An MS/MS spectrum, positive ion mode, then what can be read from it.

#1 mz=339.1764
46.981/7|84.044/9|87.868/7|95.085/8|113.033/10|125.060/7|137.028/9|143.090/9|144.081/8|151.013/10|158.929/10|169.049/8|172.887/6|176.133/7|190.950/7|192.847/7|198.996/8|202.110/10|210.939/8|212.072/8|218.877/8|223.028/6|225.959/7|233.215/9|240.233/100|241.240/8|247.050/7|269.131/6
Small ions: 144.081 C10H10N+, 95.085 C7H11+. No confident formula. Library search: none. It comes off at 5.5 min.

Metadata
Study organism: Homo sapiens
Instrument: maXis
Preparation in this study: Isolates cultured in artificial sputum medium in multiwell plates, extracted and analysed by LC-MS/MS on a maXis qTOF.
Material: culture
Medium: artificial sputum medium
Dataset: CF Strains ASM Media
Accession: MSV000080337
